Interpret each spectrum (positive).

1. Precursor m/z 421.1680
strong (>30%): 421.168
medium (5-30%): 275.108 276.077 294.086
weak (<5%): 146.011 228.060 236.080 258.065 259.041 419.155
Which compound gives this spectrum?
Ion formula C16H30NaO11+; adduct and structure open. Another ion of the same compound would help confirm this. It comes off at 40 s.

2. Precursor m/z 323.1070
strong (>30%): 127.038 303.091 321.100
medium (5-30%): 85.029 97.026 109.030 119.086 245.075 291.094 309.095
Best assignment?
By mass alone: 85.029 C4H5O2+. No confident formula. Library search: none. It comes off at 53 s.

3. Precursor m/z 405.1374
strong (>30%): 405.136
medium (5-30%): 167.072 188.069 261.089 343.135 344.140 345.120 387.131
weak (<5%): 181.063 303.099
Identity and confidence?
Neutral losses: C2H4O2 to 345.120. Ranked ion formulas (unconfirmed): C21H22N2NaO5+, score 0.10. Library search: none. It comes off at 57 s.

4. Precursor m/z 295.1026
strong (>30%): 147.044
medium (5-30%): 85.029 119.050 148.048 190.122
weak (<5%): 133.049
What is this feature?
By mass alone: 85.029 C4H5O2+. Ranked ion formulas (unconfirmed): C12H15N4O5+, score 0.47. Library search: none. It comes off at 94 s.

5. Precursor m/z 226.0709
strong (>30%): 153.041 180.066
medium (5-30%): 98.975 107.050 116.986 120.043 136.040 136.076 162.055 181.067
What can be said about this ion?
Tentatively CC(Nc1cc(C(=O)O)ccc1O)C(=O)O or a related isomer (C10H11NO5, [M+H]+). Estimated probability 0.60. It comes off at 99 s.
Possible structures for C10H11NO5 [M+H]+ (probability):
  CC(Nc1cc(C(=O)O)ccc1O)C(=O)O: 14%
  something else: 86%
Fragment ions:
  m/z 107.050 C7H7O+
  m/z 120.043 C7H6NO+
  m/z 136.040 C7H6NO2+ loss of C3H6O3
  m/z 136.076 C8H10NO+ loss of C2H2O4
  m/z 162.055 C9H8NO2+ loss of CH2O2 + H2O
  m/z 180.066 C9H10NO3+ loss of CH2O2

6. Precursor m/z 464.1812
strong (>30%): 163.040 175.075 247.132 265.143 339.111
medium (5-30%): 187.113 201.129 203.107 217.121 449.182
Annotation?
Ranked ion formulas (unconfirmed): C25H26N3O6+, score 0.12. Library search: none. It comes off at 117 s.

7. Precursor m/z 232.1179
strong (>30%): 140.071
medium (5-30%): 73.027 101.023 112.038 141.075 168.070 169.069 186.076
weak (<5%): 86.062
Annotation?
C10H18NO5+; most likely C10H17NO5 as [M+H]+. No structure assigned. Estimated probability 0.78. It comes off at 121 s.
Possible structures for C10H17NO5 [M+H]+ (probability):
  4-[(4-ethoxy-4-oxobutanoyl)amino]butanoic acid, CCOC(=O)CCC(=O)NCCCC(=O)O: 48%
  4-[(4-ethoxy-4-oxobutyl)amino]-4-oxobutanoic acid, CCOC(=O)CCCNC(=O)CCC(=O)O: 9%
  something else: 43%
Fragment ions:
  m/z 73.027 C3H5O2+
  m/z 101.023 C4H5O3+
  m/z 112.038 C5H6NO2+
  m/z 140.071 C7H10NO2+ loss of C3H8O3
  m/z 186.076 C8H12NO4+ loss of C2H6O

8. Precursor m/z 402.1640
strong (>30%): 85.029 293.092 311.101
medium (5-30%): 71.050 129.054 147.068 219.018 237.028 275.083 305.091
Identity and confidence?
Neutral losses: C3H9NO2 to 311.101. By mass alone: 85.029 C4H5O2+. No confident formula. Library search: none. It comes off at 157 s.

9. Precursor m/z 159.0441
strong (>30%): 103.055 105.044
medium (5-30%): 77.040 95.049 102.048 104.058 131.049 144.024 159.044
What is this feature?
Tentative composition C10H7O2+. Estimated probability 0.73. It comes off at 169 s.
Fragment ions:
  m/z 77.040 C6H5+ loss of C4H2O2
  m/z 103.055 C8H7+ loss of C2O2
  m/z 131.049 C9H7O+ loss of CO
  m/z 159.044 precursor

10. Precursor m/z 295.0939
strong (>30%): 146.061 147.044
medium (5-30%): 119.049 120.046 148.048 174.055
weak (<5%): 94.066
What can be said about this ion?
C13H15N2O6+; most likely C13H14N2O6 as [M+H]+. No structure assigned. Estimated probability 0.82. It comes off at 178 s.
Fragment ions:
  m/z 94.066 C6H8N+
  m/z 119.049 C8H7O+
  m/z 146.061 C9H8NO+
  m/z 147.044 C9H7O2+
  m/z 174.055 C10H8NO2+

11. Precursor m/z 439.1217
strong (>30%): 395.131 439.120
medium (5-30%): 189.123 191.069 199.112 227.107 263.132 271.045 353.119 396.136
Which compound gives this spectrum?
C18H24NaO11+; most likely C18H24O11 as [M+Na]+. No structure assigned. Estimated probability 0.72. It comes off at 187 s.
Fragment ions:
  m/z 189.123 C11H18NaO+
  m/z 199.112 C14H15O+
  m/z 227.107 C15H15O2+
  m/z 353.119 C15H22NaO8+ loss of C3H2O3
  m/z 395.131 C17H24NaO9+ loss of CO2
  m/z 439.120 precursor

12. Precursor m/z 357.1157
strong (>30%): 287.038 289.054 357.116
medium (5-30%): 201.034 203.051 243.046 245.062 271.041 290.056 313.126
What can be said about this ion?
C14H22NaO9+; most likely C14H22O9 as [M+Na]+. No structure assigned. Estimated probability 0.85. It comes off at 189 s.
Possible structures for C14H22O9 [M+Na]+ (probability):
  C=CC(C)(C)OC1OC(COC(=O)CC(=O)O)C(O)C(O)C1O (in silico): 9%
  CC(C)=CCOC1OC(COC(=O)CC(=O)O)C(O)C(O)C1O (in silico): 3%
  something else: 88%
Fragment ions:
  m/z 203.051 C6H12NaO6+
  m/z 243.046 C8H12NaO7+
  m/z 245.062 C8H14NaO7+
  m/z 271.041 C9H12NaO8+ loss of C5H10O
  m/z 287.038 C9H12NaO9+ loss of C5H10
  m/z 289.054 C9H14NaO9+ loss of C5H8
  m/z 313.126 C13H22NaO7+ loss of CO2
  m/z 357.116 precursor

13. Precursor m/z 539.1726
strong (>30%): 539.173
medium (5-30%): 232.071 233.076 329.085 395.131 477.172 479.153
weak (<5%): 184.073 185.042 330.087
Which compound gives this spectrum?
Tentatively COc1cc(C=CCO)cc(OC)c1OC1OC(COC(=O)CC(C)(O)CC(=O)O)C(O)C(O)C1O or a related isomer (C23H32O13, [M+Na]+). Estimated probability 0.54. It comes off at 205 s.
Possible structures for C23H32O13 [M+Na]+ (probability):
  COc1cc(C=CCO)cc(OC)c1OC1OC(COC(=O)CC(C)(O)CC(=O)O)C(O)C(O)C1O: 54%
  something else: 46%
Fragment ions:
  m/z 185.042 C6H10NaO5+
  m/z 477.172 C22H30NaO10+ loss of CH2O3
  m/z 479.153 C21H28NaO11+ loss of C2H4O2
  m/z 539.173 precursor

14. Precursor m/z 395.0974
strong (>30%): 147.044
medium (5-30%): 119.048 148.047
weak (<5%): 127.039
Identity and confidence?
Tentative composition C18H19O10+. Estimated probability 0.85. It comes off at 210 s.
Fragment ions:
  m/z 119.048 C8H7O+
  m/z 127.039 C6H7O3+
  m/z 147.044 C9H7O2+

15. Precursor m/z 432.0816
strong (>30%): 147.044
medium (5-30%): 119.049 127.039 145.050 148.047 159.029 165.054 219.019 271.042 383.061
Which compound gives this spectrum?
Ranked ion formulas (unconfirmed): C15H19N3O10P+, score 0.12. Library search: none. It comes off at 211 s.

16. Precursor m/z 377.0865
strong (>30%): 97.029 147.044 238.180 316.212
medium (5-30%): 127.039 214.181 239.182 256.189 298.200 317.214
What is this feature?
Tentative composition C18H17O9+. A better scan would help confirm this. Some main peaks are unassigned, so the spectrum may be mixed. It comes off at 211 s.

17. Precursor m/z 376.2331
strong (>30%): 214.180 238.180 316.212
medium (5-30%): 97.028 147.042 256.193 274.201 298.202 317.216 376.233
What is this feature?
C18H34NO7+; most likely C18H33NO7 as [M+H]+. No structure assigned. Estimated probability 0.74. It comes off at 212 s.
Fragment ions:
  m/z 97.028 C5H5O2+
  m/z 147.042 C9H7O2+
  m/z 214.180 C12H24NO2+
  m/z 238.180 C14H24NO2+
  m/z 256.193 C14H26NO3+
  m/z 274.201 C14H28NO4+
  m/z 298.202 C16H28NO4+ loss of C2H6O3
  m/z 316.212 C16H30NO5+ loss of C2H4O2
  m/z 376.233 precursor

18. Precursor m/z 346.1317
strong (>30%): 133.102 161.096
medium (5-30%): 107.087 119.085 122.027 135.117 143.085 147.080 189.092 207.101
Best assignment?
C15H24NO6S+; most likely C15H23NO6S as [M+H]+. No structure assigned. Estimated probability 0.76. It comes off at 218 s.
Fragment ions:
  m/z 107.087 C8H11+
  m/z 119.085 C9H11+
  m/z 122.027 C3H8NO2S+
  m/z 133.102 C10H13+
  m/z 135.117 C10H15+
  m/z 143.085 C11H11+
  m/z 147.080 C10H11O+
  m/z 161.096 C11H13O+
  m/z 207.101 C12H15O3+

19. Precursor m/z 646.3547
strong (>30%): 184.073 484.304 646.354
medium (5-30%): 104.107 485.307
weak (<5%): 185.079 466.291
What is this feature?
Neutral losses: C6H10O5 to 484.304. By mass alone: 104.107 C5H14NO+. No confident formula. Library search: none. It comes off at 219 s.

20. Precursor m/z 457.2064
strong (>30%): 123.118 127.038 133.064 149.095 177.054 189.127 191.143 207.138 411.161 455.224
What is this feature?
C22H33O10+; most likely C22H32O10 as [M+H]+. No structure assigned. A better scan would help confirm this. Estimated probability 0.81. It comes off at 219 s.
Possible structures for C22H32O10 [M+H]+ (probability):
  CC1=CC(=O)CC(C)(C)C1=CCC(C)OC1OC(COC(=O)CC(=O)O)C(O)C(O)C1O (in silico): 20%
  something else: 80%
Fragment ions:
  m/z 123.118 C9H15+
  m/z 127.038 C6H7O3+
  m/z 133.064 C9H9O+
  m/z 149.095 C10H13O+
  m/z 177.054 C10H9O3+
  m/z 189.127 C13H17O+
  m/z 191.143 C13H19O+
  m/z 207.138 C13H19O2+
  m/z 411.161 C20H27O9+ loss of C2H6O

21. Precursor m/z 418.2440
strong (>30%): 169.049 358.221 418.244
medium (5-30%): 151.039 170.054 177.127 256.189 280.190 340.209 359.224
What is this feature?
Tentative composition C20H36NO8+. This spectrum alone may not be enough to confirm it. Estimated probability 0.59. It comes off at 222 s.
Fragment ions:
  m/z 151.039 C8H7O3+
  m/z 169.049 C8H9O4+
  m/z 177.127 C12H17O+
  m/z 256.189 C14H26NO3+
  m/z 280.190 C16H26NO3+
  m/z 340.209 C18H30NO5+ loss of C2H6O3
  m/z 358.221 C18H32NO6+ loss of C2H4O2
  m/z 418.244 precursor

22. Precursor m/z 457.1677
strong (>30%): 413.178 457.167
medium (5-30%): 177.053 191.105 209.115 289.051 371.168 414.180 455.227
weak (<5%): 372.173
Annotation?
C19H30NaO11+; most likely C19H30O11 as [M+Na]+. No structure assigned. Estimated probability 0.87. It comes off at 223 s.
Fragment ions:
  m/z 289.051 C9H14NaO9+
  m/z 371.168 C16H28NaO8+ loss of C3H2O3
  m/z 413.178 C18H30NaO9+ loss of CO2
  m/z 457.167 precursor

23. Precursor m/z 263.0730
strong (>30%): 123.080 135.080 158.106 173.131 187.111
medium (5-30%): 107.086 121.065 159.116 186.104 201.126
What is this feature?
Ranked ion formulas (unconfirmed): C14H15O3S+, score 0.64. If C14H15O3S+: main product ions: 187.111 C13H15O+, 159.116 C12H15+, 135.080 C9H11O+, 123.080 C8H11O+, 121.065 C8H9O+, 107.086 C8H11+. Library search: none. It comes off at 229 s.

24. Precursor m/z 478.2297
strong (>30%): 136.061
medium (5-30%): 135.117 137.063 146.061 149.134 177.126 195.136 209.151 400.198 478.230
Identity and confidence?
By mass alone: 149.134 C11H17+, 135.117 C10H15+. No confident formula. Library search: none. It comes off at 233 s.

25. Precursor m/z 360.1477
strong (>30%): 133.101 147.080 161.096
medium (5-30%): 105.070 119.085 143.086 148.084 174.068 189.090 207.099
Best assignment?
No confident formula. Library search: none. It comes off at 236 s.

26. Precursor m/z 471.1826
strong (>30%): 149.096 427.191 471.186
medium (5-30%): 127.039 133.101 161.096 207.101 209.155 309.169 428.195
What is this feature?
Neutral losses: CO2 to 427.191. Ranked ion formulas (unconfirmed): C20H32NaO11+, score 0.19. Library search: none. It comes off at 239 s.

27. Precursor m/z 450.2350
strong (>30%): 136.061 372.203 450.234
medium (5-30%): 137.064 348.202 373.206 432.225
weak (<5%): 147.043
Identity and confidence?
Neutral losses: H2O to 432.225. No confident formula. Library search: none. It comes off at 245 s.

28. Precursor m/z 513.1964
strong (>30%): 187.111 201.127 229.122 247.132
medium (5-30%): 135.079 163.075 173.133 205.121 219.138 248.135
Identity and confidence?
C24H33O12+; most likely C24H32O12 as [M+H]+. No structure assigned. Likely class: Prenol lipids. Estimated probability 0.89. It comes off at 249 s.
Fragment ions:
  m/z 135.079 C9H11O+
  m/z 163.075 C10H11O2+
  m/z 173.133 C13H17+
  m/z 187.111 C13H15O+
  m/z 201.127 C14H17O+
  m/z 205.121 C13H17O2+
  m/z 219.138 C14H19O2+
  m/z 229.122 C15H17O2+
  m/z 247.132 C15H19O3+

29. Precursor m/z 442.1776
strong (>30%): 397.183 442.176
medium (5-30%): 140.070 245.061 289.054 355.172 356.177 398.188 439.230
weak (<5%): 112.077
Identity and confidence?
Ranked ion formulas (unconfirmed): C23H28N3O4S+, score 0.31. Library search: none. It comes off at 257 s.

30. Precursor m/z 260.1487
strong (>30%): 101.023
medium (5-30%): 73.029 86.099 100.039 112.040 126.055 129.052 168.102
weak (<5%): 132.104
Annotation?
Likely 2-[(4-ethoxy-4-oxobutanoyl)amino]-4-methylpentanoic acid, CCOC(=O)CCC(=O)NC(CC(C)C)C(=O)O or a close isomer (C12H21NO5, [M+H]+). Likely class: Carboxylic acids and derivatives. Estimated probability 0.81. It comes off at 261 s.
Possible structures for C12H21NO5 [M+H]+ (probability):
  2-[(4-ethoxy-4-oxobutanoyl)amino]-4-methylpentanoic acid, CCOC(=O)CCC(=O)NC(CC(C)C)C(=O)O: 81%
  something else: 19%
Fragment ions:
  m/z 73.029 C3H5O2+
  m/z 100.039 C4H6NO2+
  m/z 101.023 C4H5O3+
  m/z 112.040 C5H6NO2+
  m/z 126.055 C6H8NO2+
  m/z 132.104 C6H14NO2+
  m/z 168.102 C9H14NO2+ loss of C3H8O3

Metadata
Source given for the study: food metagenome
Acquired on: maXis
Study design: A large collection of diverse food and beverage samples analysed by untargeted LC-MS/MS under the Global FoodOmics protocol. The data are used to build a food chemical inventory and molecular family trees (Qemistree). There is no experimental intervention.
Material: avocado
Method: dilution 1x
Data set: GFOP - subsets - Qemistree
Keywords: food, global foodomics
MassIVE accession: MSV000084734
